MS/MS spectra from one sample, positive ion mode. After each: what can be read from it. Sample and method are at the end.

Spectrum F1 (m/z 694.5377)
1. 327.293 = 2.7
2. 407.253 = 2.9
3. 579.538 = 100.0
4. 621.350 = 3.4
Best ion formula, uncertain: C37H77NO8P+. The call may need more than this one scan. Retention 2.4 min.

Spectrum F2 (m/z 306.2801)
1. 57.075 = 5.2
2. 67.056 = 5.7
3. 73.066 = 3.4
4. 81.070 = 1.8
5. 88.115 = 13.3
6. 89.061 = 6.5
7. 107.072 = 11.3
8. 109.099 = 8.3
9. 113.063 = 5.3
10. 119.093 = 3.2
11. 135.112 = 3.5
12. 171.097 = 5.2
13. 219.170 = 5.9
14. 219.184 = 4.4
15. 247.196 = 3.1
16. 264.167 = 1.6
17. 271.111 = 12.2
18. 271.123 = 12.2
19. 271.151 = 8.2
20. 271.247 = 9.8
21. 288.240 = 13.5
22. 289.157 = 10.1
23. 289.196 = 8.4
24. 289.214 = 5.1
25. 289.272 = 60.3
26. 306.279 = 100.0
Ion formula C20H36NO+; adduct and structure open. A better scan would help confirm this. Retention 2.5 min.

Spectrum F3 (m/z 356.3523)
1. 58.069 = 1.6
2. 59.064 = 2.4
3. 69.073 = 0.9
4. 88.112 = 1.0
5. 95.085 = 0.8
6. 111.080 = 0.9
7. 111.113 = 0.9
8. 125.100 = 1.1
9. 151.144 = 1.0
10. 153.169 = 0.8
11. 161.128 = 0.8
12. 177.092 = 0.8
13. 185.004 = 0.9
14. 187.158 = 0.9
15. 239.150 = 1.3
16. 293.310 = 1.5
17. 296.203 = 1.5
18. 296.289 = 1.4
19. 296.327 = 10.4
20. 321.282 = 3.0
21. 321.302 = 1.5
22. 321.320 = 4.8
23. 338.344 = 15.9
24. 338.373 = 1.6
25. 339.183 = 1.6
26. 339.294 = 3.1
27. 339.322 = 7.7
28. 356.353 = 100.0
Ion formula C22H46NO2+; adduct and structure open. Retention 2.5 min.

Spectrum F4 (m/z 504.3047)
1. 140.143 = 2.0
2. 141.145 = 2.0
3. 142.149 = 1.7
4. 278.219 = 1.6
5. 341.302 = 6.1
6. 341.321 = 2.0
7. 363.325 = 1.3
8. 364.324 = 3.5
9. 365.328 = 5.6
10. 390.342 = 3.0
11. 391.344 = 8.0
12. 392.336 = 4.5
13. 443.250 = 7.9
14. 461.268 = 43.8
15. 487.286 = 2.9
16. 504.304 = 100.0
Ion formula C23H48NNaO7P+; adduct and structure open. A better scan would help confirm this. Retention 2.5 min.

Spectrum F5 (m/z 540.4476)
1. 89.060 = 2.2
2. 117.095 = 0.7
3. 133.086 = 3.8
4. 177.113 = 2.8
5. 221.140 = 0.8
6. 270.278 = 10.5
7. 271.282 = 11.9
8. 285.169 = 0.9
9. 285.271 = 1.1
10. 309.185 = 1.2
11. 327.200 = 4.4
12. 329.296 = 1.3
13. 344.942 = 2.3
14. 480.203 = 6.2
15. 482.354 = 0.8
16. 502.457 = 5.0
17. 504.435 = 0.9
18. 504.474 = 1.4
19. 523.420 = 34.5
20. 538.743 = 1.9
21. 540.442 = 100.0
Mass differences fit NH3 to 523.420. Fragments with one fitting formula: 89.060 C4H9O2+. No formula scored well. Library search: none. Retention 2.5 min.

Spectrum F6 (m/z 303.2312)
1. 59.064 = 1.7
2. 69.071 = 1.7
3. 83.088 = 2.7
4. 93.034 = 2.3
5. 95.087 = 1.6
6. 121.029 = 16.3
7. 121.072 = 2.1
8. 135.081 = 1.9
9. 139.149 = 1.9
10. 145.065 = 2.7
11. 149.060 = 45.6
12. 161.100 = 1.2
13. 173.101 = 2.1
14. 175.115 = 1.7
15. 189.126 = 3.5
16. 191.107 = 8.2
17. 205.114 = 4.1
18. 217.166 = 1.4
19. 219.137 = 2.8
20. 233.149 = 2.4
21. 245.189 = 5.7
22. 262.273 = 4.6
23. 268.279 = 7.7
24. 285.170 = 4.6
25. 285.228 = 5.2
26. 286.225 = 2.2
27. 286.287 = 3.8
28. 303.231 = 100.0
Best ion formula, uncertain: C20H31O2+. A better scan would help confirm this. Estimated probability 0.82. Retention 2.5 min.

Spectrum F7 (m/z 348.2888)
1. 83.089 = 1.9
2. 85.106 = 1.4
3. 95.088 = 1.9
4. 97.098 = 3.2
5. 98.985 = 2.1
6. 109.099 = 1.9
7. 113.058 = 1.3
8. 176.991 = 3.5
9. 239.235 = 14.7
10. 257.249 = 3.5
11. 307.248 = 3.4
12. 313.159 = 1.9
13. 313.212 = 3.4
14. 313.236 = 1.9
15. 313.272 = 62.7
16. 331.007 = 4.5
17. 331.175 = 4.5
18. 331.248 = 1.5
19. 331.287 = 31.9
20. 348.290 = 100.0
Best ion formula, uncertain: C20H39NNaO2+. This ion alone may not settle the call. Estimated probability 0.86. Retention 2.6 min.

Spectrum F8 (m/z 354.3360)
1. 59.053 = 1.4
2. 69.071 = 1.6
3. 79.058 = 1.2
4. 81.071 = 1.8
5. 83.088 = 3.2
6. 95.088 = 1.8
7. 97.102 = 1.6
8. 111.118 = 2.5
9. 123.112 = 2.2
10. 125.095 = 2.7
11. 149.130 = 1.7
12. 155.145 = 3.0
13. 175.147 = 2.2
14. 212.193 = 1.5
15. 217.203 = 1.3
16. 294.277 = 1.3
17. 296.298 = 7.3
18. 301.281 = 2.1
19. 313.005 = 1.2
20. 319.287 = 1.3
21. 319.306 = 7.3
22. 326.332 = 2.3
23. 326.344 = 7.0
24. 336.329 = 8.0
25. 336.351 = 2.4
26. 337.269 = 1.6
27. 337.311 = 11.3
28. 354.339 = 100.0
Mass differences fit NH3 to 337.311. Best ion formula, uncertain: C22H44NO2+. A better scan would help confirm this. Retention 2.6 min.

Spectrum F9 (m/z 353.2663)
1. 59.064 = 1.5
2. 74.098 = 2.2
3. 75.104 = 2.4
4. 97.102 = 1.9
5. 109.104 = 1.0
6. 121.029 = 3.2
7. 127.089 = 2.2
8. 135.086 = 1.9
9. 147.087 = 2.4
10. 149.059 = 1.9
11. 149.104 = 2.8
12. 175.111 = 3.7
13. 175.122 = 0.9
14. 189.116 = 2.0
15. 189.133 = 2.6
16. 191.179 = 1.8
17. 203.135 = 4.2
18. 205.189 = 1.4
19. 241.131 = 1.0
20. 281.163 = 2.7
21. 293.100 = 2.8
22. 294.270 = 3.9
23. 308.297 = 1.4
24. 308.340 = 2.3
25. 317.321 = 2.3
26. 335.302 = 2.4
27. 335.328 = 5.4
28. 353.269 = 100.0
Ion formula C19H38NaO4+; adduct and structure open. This ion alone may not settle the call. Retention 2.6 min.

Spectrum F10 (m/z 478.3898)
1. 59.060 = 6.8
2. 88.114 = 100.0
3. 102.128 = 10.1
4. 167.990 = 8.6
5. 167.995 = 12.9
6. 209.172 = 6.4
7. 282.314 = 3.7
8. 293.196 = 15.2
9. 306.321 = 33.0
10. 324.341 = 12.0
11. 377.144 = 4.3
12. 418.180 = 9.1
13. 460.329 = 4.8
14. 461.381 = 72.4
Fragments with one fitting formula: 102.128 C6H16N+, 59.060 C2H7N2+. No formula scored well. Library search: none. Retention 2.6 min.

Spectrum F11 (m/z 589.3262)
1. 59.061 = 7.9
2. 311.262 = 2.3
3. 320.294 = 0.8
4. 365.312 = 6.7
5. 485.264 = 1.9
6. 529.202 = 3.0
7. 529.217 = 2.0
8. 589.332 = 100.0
Best ion formula, uncertain: C35H45N2O6+. This ion alone may not settle the call. Estimated probability 0.55. Retention 2.6 min.

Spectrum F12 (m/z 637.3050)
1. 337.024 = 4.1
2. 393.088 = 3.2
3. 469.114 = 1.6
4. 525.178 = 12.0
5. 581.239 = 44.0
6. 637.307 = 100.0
Best ion formula, uncertain: C33H51O8P2+. This ion alone may not settle the call. Estimated probability 0.72. Retention 2.6 min.

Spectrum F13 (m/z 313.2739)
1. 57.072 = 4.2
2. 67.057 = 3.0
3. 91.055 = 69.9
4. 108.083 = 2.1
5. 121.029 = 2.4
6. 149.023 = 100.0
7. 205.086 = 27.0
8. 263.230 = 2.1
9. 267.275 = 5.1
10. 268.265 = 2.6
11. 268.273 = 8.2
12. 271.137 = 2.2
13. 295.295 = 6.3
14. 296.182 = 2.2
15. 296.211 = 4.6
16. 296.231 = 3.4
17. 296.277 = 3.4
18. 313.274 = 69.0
Best ion formula, uncertain: C19H37O3+. This ion alone may not settle the call. Retention 2.6 min.

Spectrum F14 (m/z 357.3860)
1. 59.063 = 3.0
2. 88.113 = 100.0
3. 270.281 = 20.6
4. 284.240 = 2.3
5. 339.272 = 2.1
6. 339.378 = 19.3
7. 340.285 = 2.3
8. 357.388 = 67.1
Fragments with one fitting formula: 88.113 C5H14N+. Formula candidates: C22H49N2O+ (score 0.47, explains 47%). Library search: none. Retention 2.6 min.

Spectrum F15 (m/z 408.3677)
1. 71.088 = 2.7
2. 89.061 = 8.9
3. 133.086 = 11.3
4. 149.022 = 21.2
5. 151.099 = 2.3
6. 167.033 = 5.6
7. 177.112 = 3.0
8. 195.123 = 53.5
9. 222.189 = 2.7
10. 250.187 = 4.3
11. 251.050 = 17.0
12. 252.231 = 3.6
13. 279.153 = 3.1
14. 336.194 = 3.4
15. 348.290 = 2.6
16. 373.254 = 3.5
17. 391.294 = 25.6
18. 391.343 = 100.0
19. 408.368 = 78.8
Mass differences fit NH3 to 391.343. [M+NH4]+ of C22H46O5; a weak lead is 2-[2-[2-(2-tetradecoxyethoxy)ethoxy]ethoxy]ethanol, CCCCCCCCCCCCCCOCCOCCOCCOCCO or something close to it. A better scan would help confirm this. Estimated probability 0.57. Retention 2.6 min.
Structure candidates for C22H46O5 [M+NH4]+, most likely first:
- 2-[2-[2-(2-tetradecoxyethoxy)ethoxy]ethoxy]ethanol, CCCCCCCCCCCCCCOCCOCCOCCOCCO: 0.57
- other: 0.43

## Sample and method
Source: Mus musculus
Study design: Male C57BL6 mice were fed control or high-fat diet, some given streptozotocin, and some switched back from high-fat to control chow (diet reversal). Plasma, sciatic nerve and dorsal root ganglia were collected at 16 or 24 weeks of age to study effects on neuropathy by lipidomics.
Material: sciatic nerve
Strain: C57BL/6
Time: 24 weeks of age
Treatment: high-fat diet, diet reversed to control
Project: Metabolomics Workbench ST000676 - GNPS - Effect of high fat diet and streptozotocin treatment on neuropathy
